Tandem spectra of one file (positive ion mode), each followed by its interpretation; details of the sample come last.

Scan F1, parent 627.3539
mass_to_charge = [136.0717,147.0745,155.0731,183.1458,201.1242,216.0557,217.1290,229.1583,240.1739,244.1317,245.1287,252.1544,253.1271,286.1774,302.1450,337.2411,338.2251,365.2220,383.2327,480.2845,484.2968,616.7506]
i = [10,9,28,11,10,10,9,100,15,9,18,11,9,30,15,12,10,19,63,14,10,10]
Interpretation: C32H47N6O7+; most likely C32H46N6O7 as [M+H]+. No structure assigned. Estimated probability 0.74. Eluted at 2.8 min.
Possible structures for C32H46N6O7 [M+H]+ (probability): Isoleucine, L-prolyl-phenylalanyl-prolylglycyl-prolyl-, CCC(C)C(NC(=O)C1CCCN1C(=O)CNC(=O)C1CCCN1C(=O)C(Cc1ccccc1)NC(=O)C1CCCN1)C(=O)O 0.39 | other 0.61
Fragment ions: 302.1450: C11H20N5O5+ | 252.1544: C9H22N3O5+ | 245.1287: C14H17N2O2+ | 240.1739: C17H22N+ | 229.1583: C16H21O+ | 217.1290: C8H17N4O3+ | 201.1242: C9H17N2O3+ | 136.0717: C3H10N3O3+

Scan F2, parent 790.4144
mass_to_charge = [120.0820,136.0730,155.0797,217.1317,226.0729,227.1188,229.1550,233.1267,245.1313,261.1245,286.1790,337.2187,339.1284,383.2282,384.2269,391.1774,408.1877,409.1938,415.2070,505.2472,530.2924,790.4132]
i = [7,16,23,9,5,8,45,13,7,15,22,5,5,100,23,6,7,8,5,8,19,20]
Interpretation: [M+H]+ of C41H55N7O9; a weak lead is CCC(C)C(NC(=O)C1CCCN1C(=O)CNC(=O)C1CCCN1C(=O)C(Cc1ccccc1)NC(=O)C1CCCN1C(=O)C(N)Cc1ccc(O)cc1)C(=O)O or something close to it. Estimated probability 0.59. Eluted at 2.9 min.
Possible structures for C41H55N7O9 [M+H]+ (probability): CCC(C)C(NC(=O)C1CCCN1C(=O)CNC(=O)C1CCCN1C(=O)C(Cc1ccccc1)NC(=O)C1CCCN1C(=O)C(N)Cc1ccc(O)cc1)C(=O)O 0.59 | CC(C)CC(NC(=O)C1CCCN1C(=O)CNC(=O)C1CCCN1C(=O)C(Cc1ccccc1)NC(=O)C1CCCN1C(=O)C(N)Cc1ccc(O)cc1)C(=O)O (in silico) 0.03 | other 0.38
Fragment ions: 790.4132: C41H56N7O9+ (precursor) | 229.1550: C11H21N2O3+ | 227.1188: C14H15N2O+ | 120.0820: C8H10N+

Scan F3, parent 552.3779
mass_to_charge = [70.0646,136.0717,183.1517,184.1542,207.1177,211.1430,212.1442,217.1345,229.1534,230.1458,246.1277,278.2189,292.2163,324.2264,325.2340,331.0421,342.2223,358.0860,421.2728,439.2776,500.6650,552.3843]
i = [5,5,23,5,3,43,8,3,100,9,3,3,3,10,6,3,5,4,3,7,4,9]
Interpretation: C28H50N5O6+; most likely C28H49N5O6 as [M+H]+. No structure assigned. Estimated probability 0.74. Eluted at 2.9 min.
Possible structures for C28H49N5O6 [M+H]+ (probability): CC(C)CC(N)C(=O)N1CCCC1C(=O)NC(CC(C)C)C(=O)N1CCCC1C(=O)NC(CC(C)C)C(=O)O 0.15 | CCC(C)C(N)C(=O)N1CCCC1C(=O)NC(C(=O)N1CCCC1C(=O)NC(C(=O)O)C(C)CC)C(C)CC (in silico) 0.03 | other 0.82
Fragment ions: 439.2776: C23H39N2O6+ | 229.1534: C11H21N2O3+ | 211.1430: C11H19N2O2+ | 136.0717: C3H10N3O3+ | 70.0646: C4H8N+

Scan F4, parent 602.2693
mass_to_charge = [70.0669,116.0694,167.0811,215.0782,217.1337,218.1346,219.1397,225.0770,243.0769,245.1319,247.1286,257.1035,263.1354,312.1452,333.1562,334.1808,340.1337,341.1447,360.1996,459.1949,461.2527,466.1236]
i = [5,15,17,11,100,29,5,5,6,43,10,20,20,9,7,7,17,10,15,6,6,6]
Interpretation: C29H40N5O7S+; most likely C29H39N5O7S as [M+H]+. No structure assigned. This scan alone may not settle the call. Estimated probability 0.87. Eluted at 3.0 min.
Possible structures for C29H39N5O7S [M+H]+ (probability): CSCCC(NC(=O)C1CCC(=O)N1)C(=O)N1CCCC1C(=O)NC(Cc1ccccc1)C(=O)N1CCCC1C(=O)O (in silico) 0.18 | other 0.82
Fragment ions: 217.1337: C13H17N2O+ | 167.0811: C8H11N2O2+ | 70.0669: C4H8N+

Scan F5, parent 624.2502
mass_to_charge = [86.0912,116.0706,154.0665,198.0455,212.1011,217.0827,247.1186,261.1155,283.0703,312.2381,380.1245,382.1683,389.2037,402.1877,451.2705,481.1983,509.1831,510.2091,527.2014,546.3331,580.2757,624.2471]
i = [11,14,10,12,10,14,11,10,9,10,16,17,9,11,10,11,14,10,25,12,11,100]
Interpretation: Ion formula probably C29H39N5NaO7S+. This ion alone may not settle the call. Estimated probability 0.73. Eluted at 3.0 min.
Fragment ions: 624.2471: C29H39N5NaO7S+ (precursor) | 580.2757: C28H39N5NaO7+ (loss of CS) | 116.0706: C5H10NO2+

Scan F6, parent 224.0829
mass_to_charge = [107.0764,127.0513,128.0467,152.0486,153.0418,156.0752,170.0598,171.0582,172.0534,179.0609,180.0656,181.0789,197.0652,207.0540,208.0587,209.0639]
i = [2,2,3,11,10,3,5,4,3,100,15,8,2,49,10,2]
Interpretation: [M+H]+ of C13H9N3O, probably phenazine-1-carboxamide, NC(=O)c1cccc2nc3ccccc3nc12. Class: Diazanaphthalenes. This scan alone may not settle the call. Estimated probability 0.73. Eluted at 3.1 min.
Possible structures for C13H9N3O [M+H]+ (probability): phenazine-1-carboxamide, NC(=O)c1cccc2nc3ccccc3nc12 0.73 | other 0.27
Fragment ions: 207.0540: C13H7N2O+ (loss of NH3) | 179.0609: C12H7N2+ (loss of CH3NO) | 170.0598: C11H8NO+ (loss of C2H2N2) | 152.0486: C11H6N+ (loss of C2H4N2O)

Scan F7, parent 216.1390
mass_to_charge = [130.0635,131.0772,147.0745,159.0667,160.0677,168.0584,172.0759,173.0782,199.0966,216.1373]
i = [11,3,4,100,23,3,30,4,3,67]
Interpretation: [M+H]+ of C14H17NO; best candidate, uncertain: Pseudane V, CCCCCc1cc(=O)c2ccccc2[nH]1. Class: Quinolines and derivatives. Estimated probability 0.54. Eluted at 3.2 min.
Possible structures for C14H17NO [M+H]+ (probability): Pseudane V, CCCCCc1cc(=O)c2ccccc2[nH]1 0.54 | 2-isopentylquinoline-4-one, CC(C)CCc1cc(=O)c2ccccc2[nH]1 0.10 | other 0.36
Fragment ions: 216.1373: C14H18NO+ (precursor) | 172.0759: C11H10NO+ (loss of C3H8) | 130.0635: C9H8N+ (loss of C5H10O)

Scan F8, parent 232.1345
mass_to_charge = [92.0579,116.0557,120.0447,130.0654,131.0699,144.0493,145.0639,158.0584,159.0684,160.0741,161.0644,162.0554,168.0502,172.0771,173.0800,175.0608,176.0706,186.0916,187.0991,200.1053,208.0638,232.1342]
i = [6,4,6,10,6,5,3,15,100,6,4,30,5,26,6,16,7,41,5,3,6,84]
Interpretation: [M+H]+ of C14H17NO2; best candidate, uncertain: 1-hydroxy-2-pentylquinolin-4-one, CCCCCc1cc(=O)c2ccccc2n1O. Class: Quinolines and derivatives. Estimated probability 0.57. Eluted at 3.4 min.
Possible structures for C14H17NO2 [M+H]+ (probability): 1-hydroxy-2-pentylquinolin-4-one, CCCCCc1cc(=O)c2ccccc2n1O 0.57 | other 0.43
Fragment ions: 232.1342: C14H18NO2+ (precursor) | 186.0916: C12H12NO+ (loss of C2H6O) | 176.0706: C10H10NO2+ (loss of C4H8) | 172.0771: C11H10NO+ (loss of C3H8O) | 162.0554: C9H8NO2+ (loss of C5H10) | 158.0584: C10H8NO+ (loss of C4H10O) | 130.0654: C9H8N+ | 120.0447: C7H6NO+

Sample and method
Organism: Pseudomonas aeruginosa
Acquired on: microTOF LC
Sample: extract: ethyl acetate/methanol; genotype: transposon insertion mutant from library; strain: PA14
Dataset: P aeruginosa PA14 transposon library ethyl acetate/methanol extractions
